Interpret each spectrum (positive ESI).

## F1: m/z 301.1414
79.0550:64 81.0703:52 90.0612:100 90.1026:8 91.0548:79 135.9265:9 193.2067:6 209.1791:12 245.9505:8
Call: Tentative composition C16H22NaO4+. A better scan would help confirm this. (p = 0.84). Elutes at 1278 s.
Annotated peaks: 79.0550 C6H7+; 81.0703 C6H9+; 91.0548 C7H7+
Ranked candidates for C16H22O4 [M+Na]+: diethyl 2-(1-phenylpropyl)propanedioate, CCOC(=O)C(C(=O)OCC)C(CC)c1ccccc1 0.12; none of these 0.88

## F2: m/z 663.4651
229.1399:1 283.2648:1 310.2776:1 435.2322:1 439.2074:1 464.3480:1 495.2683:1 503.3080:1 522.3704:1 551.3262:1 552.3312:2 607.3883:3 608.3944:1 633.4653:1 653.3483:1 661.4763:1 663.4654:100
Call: Tentative composition C33H68NaO11+. Another ion of the same compound would help confirm this. Elutes at 1280 s.

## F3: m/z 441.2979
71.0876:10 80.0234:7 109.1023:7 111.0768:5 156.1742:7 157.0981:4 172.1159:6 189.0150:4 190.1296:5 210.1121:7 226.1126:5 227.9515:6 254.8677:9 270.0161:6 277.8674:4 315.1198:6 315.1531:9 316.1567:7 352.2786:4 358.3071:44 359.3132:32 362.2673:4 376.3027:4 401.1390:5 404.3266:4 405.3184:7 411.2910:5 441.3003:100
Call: By mass alone: 156.1742 C10H22N+, 80.0234 C3H2N3+. No formula scored well. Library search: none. Elutes at 1280 s.

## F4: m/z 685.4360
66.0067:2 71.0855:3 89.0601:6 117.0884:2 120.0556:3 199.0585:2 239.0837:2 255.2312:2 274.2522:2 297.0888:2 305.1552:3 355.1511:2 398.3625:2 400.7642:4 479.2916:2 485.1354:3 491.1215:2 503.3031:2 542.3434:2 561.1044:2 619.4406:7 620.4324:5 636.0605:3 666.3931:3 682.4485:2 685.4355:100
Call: Tentative composition C42H63NaO4P+. Another ion of the same compound would help confirm this. Elutes at 1280 s.

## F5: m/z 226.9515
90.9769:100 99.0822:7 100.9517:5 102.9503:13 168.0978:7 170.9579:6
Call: Reads as inorganic or metal-containing ion. (p = 0.65). Elutes at 1283 s.

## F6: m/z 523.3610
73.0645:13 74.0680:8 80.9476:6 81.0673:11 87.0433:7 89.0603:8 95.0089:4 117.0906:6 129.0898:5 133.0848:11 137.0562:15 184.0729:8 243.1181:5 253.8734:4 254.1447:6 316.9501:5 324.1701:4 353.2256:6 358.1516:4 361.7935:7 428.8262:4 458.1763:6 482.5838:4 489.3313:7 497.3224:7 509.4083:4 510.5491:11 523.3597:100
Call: By mass alone: 89.0603 C4H9O2+, 87.0433 C4H7O2+. No formula scored well. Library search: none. Elutes at 1286 s.

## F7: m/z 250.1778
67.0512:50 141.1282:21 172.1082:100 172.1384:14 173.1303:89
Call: Ion C13H25NNaO2+, likely [M+Na]+ of C13H25NO2; structure open. Another ion of the same compound would help confirm this. (p = 0.74). Elutes at 1288 s.
Annotated peaks: 141.1282 C9H17O+ loss of C4H8NNaO

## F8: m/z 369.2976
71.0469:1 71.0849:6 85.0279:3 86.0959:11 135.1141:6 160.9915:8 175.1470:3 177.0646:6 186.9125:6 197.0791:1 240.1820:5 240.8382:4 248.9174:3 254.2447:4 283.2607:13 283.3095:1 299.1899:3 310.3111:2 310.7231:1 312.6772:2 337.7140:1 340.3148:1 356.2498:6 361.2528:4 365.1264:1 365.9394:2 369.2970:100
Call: By mass alone: 86.0959 C5H12N+, 85.0279 C4H5O2+, 71.0849 C5H11+. No formula scored well. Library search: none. Elutes at 1288 s.

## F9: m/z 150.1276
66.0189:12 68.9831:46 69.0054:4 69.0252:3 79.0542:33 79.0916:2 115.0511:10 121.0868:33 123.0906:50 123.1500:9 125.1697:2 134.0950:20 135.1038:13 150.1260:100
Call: By mass alone: 121.0868 C5H13O3+, 79.0542 C6H7+. No formula scored well. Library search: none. Elutes at 1289 s.

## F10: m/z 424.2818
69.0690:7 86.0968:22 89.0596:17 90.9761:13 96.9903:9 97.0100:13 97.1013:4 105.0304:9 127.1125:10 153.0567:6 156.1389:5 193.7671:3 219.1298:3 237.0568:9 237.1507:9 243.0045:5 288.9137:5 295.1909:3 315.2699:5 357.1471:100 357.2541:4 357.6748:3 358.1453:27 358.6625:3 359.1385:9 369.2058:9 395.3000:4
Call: By mass alone: 127.1125 C8H15O+, 89.0596 C4H9O2+, 86.0968 C5H12N+, 69.0690 C5H9+. No formula scored well. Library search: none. Elutes at 1291 s.

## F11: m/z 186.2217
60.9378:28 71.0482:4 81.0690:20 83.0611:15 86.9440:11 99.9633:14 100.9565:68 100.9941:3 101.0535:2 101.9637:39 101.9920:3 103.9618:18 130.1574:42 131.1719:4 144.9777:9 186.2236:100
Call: No formula scored well. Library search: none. Elutes at 1291 s.

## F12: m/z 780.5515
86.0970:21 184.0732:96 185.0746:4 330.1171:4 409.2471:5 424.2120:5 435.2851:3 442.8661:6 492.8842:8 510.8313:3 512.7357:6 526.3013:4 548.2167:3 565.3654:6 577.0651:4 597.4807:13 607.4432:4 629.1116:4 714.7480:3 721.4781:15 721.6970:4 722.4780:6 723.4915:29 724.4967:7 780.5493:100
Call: Likely the lipid PC 36:5 (C44H78NO8P, [M+H]+). (p = 0.75). Elutes at 1294 s.
Annotated peaks: 86.0970 C5H12N+; 184.0732 C5H15NO4P+; 424.2120 C25H30NO5+; 565.3654 C32H54O6P+; 721.4781 C41H70O8P+ loss of C3H9N; 722.4780 C40H69NO8P+ loss of C4H10; 723.4915 C41H72O8P+ loss of C3H7N; 780.5493 C44H79NO8P+ precursor

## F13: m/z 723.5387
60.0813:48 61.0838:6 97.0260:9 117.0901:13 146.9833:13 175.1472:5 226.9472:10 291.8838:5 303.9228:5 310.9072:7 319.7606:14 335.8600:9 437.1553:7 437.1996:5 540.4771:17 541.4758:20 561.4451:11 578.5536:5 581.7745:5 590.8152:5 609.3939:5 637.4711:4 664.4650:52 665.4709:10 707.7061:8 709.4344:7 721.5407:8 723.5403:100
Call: Ion C39H77N2NaO6P+, likely [M+Na]+ of C39H77N2O6P; structure open. (p = 0.75). Elutes at 1294 s.
Annotated peaks: 60.0813 C3H10N+; 97.0260 C3H6NaO2+; 117.0901 C6H13O2+; 146.9833 C4H4O4P+; 175.1472 C13H19+; 664.4650 C36H68NNaO6P+ loss of C3H9N; 723.5403 C39H77N2NaO6P+ precursor

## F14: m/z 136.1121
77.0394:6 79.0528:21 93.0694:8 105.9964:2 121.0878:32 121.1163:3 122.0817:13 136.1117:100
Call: Ion formula C9H14N+; adduct and structure open. A better scan would help confirm this. (p = 0.96). Elutes at 1296 s.
Annotated peaks: 77.0394 C6H5+ loss of C3H9N; 93.0694 C7H9+ loss of C2H5N; 121.0878 C8H11N+•; 136.1117 C9H14N+ precursor

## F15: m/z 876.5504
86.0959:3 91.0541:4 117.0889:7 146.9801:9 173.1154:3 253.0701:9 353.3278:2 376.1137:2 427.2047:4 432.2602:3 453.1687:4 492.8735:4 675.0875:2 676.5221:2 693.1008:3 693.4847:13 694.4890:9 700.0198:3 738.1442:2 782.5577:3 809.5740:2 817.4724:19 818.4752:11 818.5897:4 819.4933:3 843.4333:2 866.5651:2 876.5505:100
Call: Ion C50H80NNaO8P+, likely [M+Na]+ of C50H80NO8P; structure open. Likely class: Glycerophospholipids. (p = 0.75). Elutes at 1296 s.
Annotated peaks: 86.0959 C5H12N+; 91.0541 C7H7+; 817.4724 C47H71NaO8P+ loss of C3H9N; 818.4752 C46H70NNaO8P+ loss of C4H10; 819.4933 C47H73NaO8P+ loss of C3H7N; 876.5505 C50H80NNaO8P+ precursor

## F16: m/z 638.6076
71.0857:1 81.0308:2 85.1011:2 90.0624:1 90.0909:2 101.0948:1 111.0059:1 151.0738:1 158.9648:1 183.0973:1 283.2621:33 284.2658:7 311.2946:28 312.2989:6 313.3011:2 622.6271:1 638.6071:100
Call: Tentative composition C40H80NO4+. (p = 0.85). Elutes at 1299 s.
Annotated peaks: 85.1011 C6H13+; 283.2621 C18H35O2+; 311.2946 C20H39O2+; 638.6071 C40H80NO4+ precursor

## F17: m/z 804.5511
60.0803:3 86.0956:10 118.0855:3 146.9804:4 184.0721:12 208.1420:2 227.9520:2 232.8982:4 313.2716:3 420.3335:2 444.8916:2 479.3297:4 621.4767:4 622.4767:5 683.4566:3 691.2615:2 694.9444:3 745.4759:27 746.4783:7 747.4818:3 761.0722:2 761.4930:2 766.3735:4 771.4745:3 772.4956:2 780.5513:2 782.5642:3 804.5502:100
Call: Likely the lipid PC 36:4 (C44H80NO8P, [M+Na]+). (p = 0.75). Elutes at 1299 s.
Annotated peaks: 60.0803 C3H10N+; 86.0956 C5H12N+; 118.0855 C5H12NO2+; 184.0721 C10H11NNaO+; 313.2716 C19H37O3+; 479.3297 C28H48O4P+; 745.4759 C41H71NaO8P+ loss of C3H9N; 804.5502 C44H80NNaO8P+ precursor

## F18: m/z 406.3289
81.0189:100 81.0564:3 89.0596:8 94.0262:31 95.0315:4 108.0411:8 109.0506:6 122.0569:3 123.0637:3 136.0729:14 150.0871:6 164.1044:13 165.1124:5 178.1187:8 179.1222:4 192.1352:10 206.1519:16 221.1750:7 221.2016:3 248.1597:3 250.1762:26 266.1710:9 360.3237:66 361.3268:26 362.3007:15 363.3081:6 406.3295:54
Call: Neutral losses: CH2O2 to 360.3237. By mass alone: 89.0596 C4H9O2+. Tentative formulas, best first: C20H44N3O5+, score 0.13. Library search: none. Elutes at 1301 s.

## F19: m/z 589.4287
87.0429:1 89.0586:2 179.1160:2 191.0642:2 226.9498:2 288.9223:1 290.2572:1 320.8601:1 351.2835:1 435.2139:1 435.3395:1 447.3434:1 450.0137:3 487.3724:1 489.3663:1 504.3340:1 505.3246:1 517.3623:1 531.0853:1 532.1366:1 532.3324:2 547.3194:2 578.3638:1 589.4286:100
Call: Tentative composition C30H62NaO9+. Another ion of the same compound would help confirm this. Elutes at 1302 s.

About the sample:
Species: Homo sapiens
Acquired on: 6540 Q-TOF LC/MS
Material: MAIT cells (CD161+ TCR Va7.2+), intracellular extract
Time: 16 h
Treatment: anti-CD3/CD28 antibodies
Dataset: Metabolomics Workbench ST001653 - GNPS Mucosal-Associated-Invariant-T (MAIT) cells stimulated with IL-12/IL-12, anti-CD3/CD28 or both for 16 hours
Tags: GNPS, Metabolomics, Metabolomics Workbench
